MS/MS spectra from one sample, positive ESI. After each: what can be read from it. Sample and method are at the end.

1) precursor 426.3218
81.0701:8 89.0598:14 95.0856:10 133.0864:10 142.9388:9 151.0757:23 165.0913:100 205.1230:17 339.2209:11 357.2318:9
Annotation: [M+NH4]+ of C24H40O5; probably cholic acid, CC(CCC(=O)O)C1CCC2C3C(O)CC4CC(O)CCC4(C)C3CC(O)C12C or a near isomer. Class: Steroids and steroid derivatives. This scan alone may not settle the call. Estimated probability 0.80. RT 5.9 min.
Peaks: m/z 205.1230 C13H17O2+; m/z 165.0913 C10H13O2+; m/z 151.0757 C9H11O2+; m/z 95.0856 C7H11+; m/z 81.0701 C6H9+
Structure candidates for C24H40O5 [M+NH4]+, most likely first: cholic acid, CC(CCC(=O)O)C1CCC2C3C(O)CC4CC(O)CCC4(C)C3CC(O)C12C 0.12; avicholic acid, CC(CCC(=O)O)C1C(O)CC2C3C(O)CC4CC(O)CCC4(C)C3CCC21C 0.06; 3alpha,11beta,12beta-Trihydroxy-5beta-cholan-24-oic Acid, CC(CCC(=O)O)C1CCC2C3CCC4CC(O)CCC4(C)C3C(O)C(O)C12C 0.06; 6a,12a-Dihydroxylithocholic acid, CC(CCC(=O)O)C1CCC2C3CC(O)C4CC(O)CCC4(C)C3CC(O)C12C 0.05; 3alpha,12alpha,15alpha-Trihydroxy-5beta-cholan-24-oic Acid, CC(CCC(=O)O)C1CC(O)C2C3CCC4CC(O)CCC4(C)C3CC(O)C12C 0.04; something else 0.67

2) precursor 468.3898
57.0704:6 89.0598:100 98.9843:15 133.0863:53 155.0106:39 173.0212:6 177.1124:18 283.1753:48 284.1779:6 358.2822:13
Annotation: C24H54NO7+; most likely C24H50O7 as [M+NH4]+. No structure assigned. Class: Organooxygen compounds. Estimated probability 0.82. RT 5.9 min.
Peaks: m/z 283.1753 C12H27O7+ (C12H27N lost); m/z 57.0704 C4H9+
Structure candidates for C24H50O7 [M+NH4]+, most likely first: Hexaethylene glycol monododecyl ether, CCCCCCCCCCCCOCCOCCOCCOCCOCCOCCO 0.16; CCCCCCCC(CCCC)OCCOCCOCCOCCOCCOCCO 0.06; CCCCCCCCCCC(C)OCCOCCOCCOCCOCCOCCO (in silico) 0.05; something else 0.73

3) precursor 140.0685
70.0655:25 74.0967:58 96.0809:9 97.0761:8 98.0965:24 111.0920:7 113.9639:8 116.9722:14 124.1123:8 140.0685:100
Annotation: Low-mass fragments fit 70.0655 C4H8N+. Commonly read as 70.0655 (proline immonium), though other structures fit. RT 5.9 min.

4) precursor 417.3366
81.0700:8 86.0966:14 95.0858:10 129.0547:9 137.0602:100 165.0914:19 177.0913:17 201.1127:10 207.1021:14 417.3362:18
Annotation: Low-mass fragments fit 165.0914 C10H13O2+, 137.0602 C8H9O2+, 129.0547 C6H9O3+, 95.0858 C7H11+, 86.0966 C5H12N+, 81.0700 C6H9+. RT 6.0 min.

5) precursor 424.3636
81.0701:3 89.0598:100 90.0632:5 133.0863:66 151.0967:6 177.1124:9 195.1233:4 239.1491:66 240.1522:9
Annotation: [M+NH4]+ of C22H46O6; probably Laureth-5, CCCCCCCCCCCCOCCOCCOCCOCCOCCO or a near isomer. Class: Organooxygen compounds. Estimated probability 0.77. RT 6.0 min.
Peaks: m/z 239.1491 C10H23O6+ (C12H27N lost); m/z 195.1233 C8H19O5+; m/z 151.0967 C6H15O4+
Structure candidates for C22H46O6 [M+NH4]+, most likely first: Laureth-5, CCCCCCCCCCCCOCCOCCOCCOCCOCCO 0.49; CCCCCCCCCCC(C)OCCOCCOCCOCCOCCO 0.17; CCCCCCCCCC(CC)OCCOCCOCCOCCOCCO 0.09; CCCCCCCC(CCCC)OCCOCCOCCOCCOCCO 0.04; something else 0.21

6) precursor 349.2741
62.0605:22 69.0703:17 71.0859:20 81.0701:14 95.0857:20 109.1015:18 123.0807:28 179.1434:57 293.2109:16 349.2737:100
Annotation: C22H37O3+; most likely C22H36O3 as [M+H]+. No structure assigned. Estimated probability 0.82. RT 6.0 min.
Peaks: m/z 349.2737 C22H37O3+ precursor; m/z 293.2109 C18H29O3+ (C4H8 lost); m/z 179.1434 C12H19O+ (C10H18O2 lost); m/z 123.0807 C8H11O+; m/z 109.1015 C8H13+; m/z 95.0857 C7H11+; m/z 81.0701 C6H9+; m/z 71.0859 C5H11+; m/z 69.0703 C5H9+

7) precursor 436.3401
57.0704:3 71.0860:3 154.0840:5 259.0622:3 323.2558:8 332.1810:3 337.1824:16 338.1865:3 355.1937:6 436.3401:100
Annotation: The ion is C24H47NNaO4+. This ion alone may not settle the call. RT 6.0 min.

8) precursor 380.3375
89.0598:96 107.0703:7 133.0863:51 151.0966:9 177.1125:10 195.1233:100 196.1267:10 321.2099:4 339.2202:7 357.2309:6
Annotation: [M+NH4]+ of C20H42O5; a weak lead is 3,6,9,12-Tetraoxatetracosan-1-ol, CCCCCCCCCCCCOCCOCCOCCOCCO or something close to it. Class: Organooxygen compounds. Estimated probability 0.68. RT 6.0 min.
Peaks: m/z 195.1233 C8H19O5+ (C12H27N lost); m/z 151.0966 C6H15O4+; m/z 107.0703 C4H11O3+
Structure candidates for C20H42O5 [M+NH4]+, most likely first: 3,6,9,12-Tetraoxatetracosan-1-ol, CCCCCCCCCCCCOCCOCCOCCOCCO 0.68; 2-[2-[2-(2-dodecan-2-yloxyethoxy)ethoxy]ethoxy]ethanol, CCCCCCCCCCC(C)OCCOCCOCCOCCO 0.09; 2-[2-[2-(2-dodecan-3-yloxyethoxy)ethoxy]ethoxy]ethanol, CCCCCCCCCC(CC)OCCOCCOCCOCCO 0.06; something else 0.17

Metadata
Organism or sample type: Homo sapiens
Instrument: Q Exactive
Preparation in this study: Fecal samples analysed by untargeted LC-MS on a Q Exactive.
Material: feces
Clinical group: inflammatory bowel disease
Data set: IBD Stool Samples Metabolomics
